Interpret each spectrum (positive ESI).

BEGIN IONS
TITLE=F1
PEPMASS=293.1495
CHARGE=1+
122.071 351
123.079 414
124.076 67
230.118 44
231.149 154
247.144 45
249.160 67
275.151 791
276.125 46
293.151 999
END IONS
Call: Composition C15H21N2O4+; not identified further. A better scan would help confirm this. Elutes at 170 s.

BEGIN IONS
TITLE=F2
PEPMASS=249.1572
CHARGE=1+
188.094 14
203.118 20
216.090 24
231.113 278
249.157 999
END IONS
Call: Composition C12H22N2NaO2+; not identified further. This ion alone may not settle the call. Elutes at 171 s.

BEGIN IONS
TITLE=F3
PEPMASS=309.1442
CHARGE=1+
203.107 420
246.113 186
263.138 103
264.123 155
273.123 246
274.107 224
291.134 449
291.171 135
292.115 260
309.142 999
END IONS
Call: Losses from the precursor: H2O to 291.134, H2O + NH3 to 274.107, 2 H2O to 273.123, CH3NO to 264.123. No confident formula. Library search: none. Elutes at 165 s.

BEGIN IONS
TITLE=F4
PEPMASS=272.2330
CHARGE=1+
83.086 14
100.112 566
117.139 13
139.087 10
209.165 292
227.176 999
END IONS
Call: Losses from the precursor: C2H7N to 227.176. Formula candidates: C14H30N3O2+ (100% of fragment height). The first would be C14H29N3O2 as [M+H]+. Under C14H30N3O2+: assigned ions: 227.176 C12H23N2O2+, 209.165 C12H21N2O+, 100.112 C6H14N+. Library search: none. Elutes at 173 s.

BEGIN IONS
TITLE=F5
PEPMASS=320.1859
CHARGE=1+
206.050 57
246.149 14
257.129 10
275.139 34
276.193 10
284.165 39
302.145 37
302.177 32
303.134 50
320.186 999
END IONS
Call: Best ion formula, uncertain: C18H26NO4+. Elutes at 162 s.

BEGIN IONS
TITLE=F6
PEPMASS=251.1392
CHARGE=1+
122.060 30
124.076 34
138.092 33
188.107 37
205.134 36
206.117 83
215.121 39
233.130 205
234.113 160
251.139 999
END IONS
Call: Ion C13H19N2O3+, likely [M+H]+ of C13H18N2O3; structure open. Estimated probability 0.71. Elutes at 188 s.
Fragment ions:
- 251.139 C13H19N2O3+ precursor
- 234.113 C13H16NO3+ (loss of NH3)
- 206.117 C12H16NO2+ (loss of CH3NO)
- 205.134 C12H17N2O+ (loss of CH2O2)
- 188.107 C12H14NO+ (loss of CH5NO2)
- 138.092 C8H12NO+
- 124.076 C7H10NO+
- 122.060 C7H8NO+

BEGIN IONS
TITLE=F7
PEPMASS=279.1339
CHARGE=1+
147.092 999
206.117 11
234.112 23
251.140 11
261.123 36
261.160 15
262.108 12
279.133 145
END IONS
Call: [M+H]+ of C14H18N2O4; a weak lead is alpha-ribazole, Cc1cc2ncn(C3OC(CO)C(O)C3O)c2cc1C or something close to it. Likely class: Nucleoside and nucleotide analogues. Estimated probability 0.53. Elutes at 194 s.
Fragment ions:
- 279.133 C14H19N2O4+ precursor
- 147.092 C9H11N2+
Chance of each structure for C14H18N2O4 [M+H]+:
- 48% alpha-ribazole, Cc1cc2ncn(C3OC(CO)C(O)C3O)c2cc1C
- 52% not listed

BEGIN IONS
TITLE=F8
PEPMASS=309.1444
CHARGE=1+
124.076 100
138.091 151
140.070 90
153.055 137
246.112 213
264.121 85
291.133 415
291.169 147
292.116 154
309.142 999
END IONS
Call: Losses from the precursor: H2O to 291.133. By mass alone: 153.055 C8H9O3+, 140.070 C7H10NO2+, 138.091 C8H12NO+, 124.076 C7H10NO+. No confident formula. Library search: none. Elutes at 199 s.

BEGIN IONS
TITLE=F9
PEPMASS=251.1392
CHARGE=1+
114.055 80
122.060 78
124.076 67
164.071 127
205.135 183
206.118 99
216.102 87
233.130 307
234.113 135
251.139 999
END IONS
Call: Ion C13H19N2O3+, likely [M+H]+ of C13H18N2O3; structure open. Estimated probability 0.71. Elutes at 200 s.
Fragment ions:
- 251.139 C13H19N2O3+ precursor
- 234.113 C13H16NO3+ (loss of NH3)
- 216.102 C13H14NO2+ (loss of H2O + NH3)
- 206.118 C12H16NO2+ (loss of CH3NO)
- 164.071 C9H10NO2+ (loss of C4H9NO)
- 124.076 C7H10NO+
- 122.060 C7H8NO+
- 114.055 C5H8NO2+
Chance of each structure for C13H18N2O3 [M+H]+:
- 7% Cladosin C (major tautomer), CC(C)=C1NC(=O)C(C(=N)C=CCC(C)O)=C1O
- 3% CCC1C(=O)NC(=O)CC12CC(=O)N1CCCC12
- 90% not listed

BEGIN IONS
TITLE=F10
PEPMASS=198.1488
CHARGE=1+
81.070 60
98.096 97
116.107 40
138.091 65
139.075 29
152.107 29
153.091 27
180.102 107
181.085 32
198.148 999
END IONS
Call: Composition C11H20NO2+; not identified further. Estimated probability 0.98. Elutes at 177 s.
Fragment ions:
- 198.148 C11H20NO2+ precursor
- 153.091 C9H13O2+ (loss of C2H7N)
- 152.107 C9H14NO+ (loss of C2H6O)
- 139.075 C8H11O2+ (loss of C3H9N)
- 138.091 C8H12NO+ (loss of C3H8O)
- 116.107 C6H14NO+ (loss of C5H6O)
- 98.096 C6H12N+
- 81.070 C6H9+

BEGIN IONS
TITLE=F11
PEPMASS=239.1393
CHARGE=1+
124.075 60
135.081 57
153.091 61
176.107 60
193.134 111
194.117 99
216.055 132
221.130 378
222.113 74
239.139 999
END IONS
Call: Composition C12H19N2O3+; not identified further. Estimated probability 1.00. Elutes at 161 s.
Fragment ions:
- 239.139 C12H19N2O3+ precursor
- 222.113 C12H16NO3+ (loss of NH3)
- 194.117 C11H16NO2+ (loss of CH3NO)
- 193.134 C11H17N2O+ (loss of CH2O2)
- 176.107 C11H14NO+ (loss of CH5NO2)
- 153.091 C9H13O2+ (loss of C3H6N2O)
- 135.081 C9H11O+
- 124.075 C7H10NO+

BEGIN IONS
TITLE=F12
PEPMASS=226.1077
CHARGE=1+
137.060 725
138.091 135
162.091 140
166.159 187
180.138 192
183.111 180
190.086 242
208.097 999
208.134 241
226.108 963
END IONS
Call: Ion C11H16NO4+, likely [M+H]+ of C11H15NO4; structure open. Estimated probability 0.86. Elutes at 192 s.
Fragment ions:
- 226.108 C11H16NO4+ precursor
- 208.097 C11H14NO3+ (loss of H2O)
- 190.086 C11H12NO2+ (loss of 2 H2O)
- 162.091 C10H12NO+ (loss of CH2O2 + H2O)
- 138.091 C8H12NO+ (loss of C3H4O3)
- 137.060 C8H9O2+ (loss of C3H7NO2)

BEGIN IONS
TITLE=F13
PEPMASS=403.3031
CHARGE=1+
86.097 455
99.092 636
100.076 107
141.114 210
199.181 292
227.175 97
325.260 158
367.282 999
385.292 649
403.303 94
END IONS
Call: Losses from the precursor: H2O to 385.292, 2 H2O to 367.282. Formula candidates: C18H39N6O4+ (93% of fragment height). The first would be C18H38N6O4 as [M+H]+. Under C18H39N6O4+: peaks explained: 385.292 C18H37N6O3+, 367.282 C18H35N6O2+, 325.260 C17H33N4O2+, 227.175 C12H23N2O2+, 199.181 C11H23N2O+, 141.114 C6H13N4+, 100.076 C5H10NO+, 99.092 C5H11N2+, 86.097 C5H12N+. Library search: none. Elutes at 188 s.

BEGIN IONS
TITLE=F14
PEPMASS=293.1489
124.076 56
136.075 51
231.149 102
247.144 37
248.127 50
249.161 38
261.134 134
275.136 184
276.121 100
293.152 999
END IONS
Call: Losses from the precursor: NH3 to 276.121, CH3NO to 248.127, CH2O2 to 247.144. By mass alone: 136.075 C8H10NO+, 124.076 C7H10NO+. Commonly read as 136.075 (tyrosine immonium), though other structures fit. No confident formula. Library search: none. Elutes at 176 s.

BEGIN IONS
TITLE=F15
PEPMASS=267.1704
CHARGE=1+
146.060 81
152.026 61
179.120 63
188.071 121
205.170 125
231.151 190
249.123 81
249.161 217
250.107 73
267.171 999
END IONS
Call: Composition C14H23N2O3+; not identified further. A better scan would help confirm this. Elutes at 203 s.

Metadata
Source given for the study: environmental samples
Instrument: Q Exactive
Preparation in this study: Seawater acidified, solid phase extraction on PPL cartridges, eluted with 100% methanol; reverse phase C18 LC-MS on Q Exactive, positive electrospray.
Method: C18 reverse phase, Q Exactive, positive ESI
Extract: solid phase extraction (PPL), methanol
Material: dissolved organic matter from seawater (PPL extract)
Study: Lab ETNP 2017 and 2018
Keywords: DOM, marine metabolomes
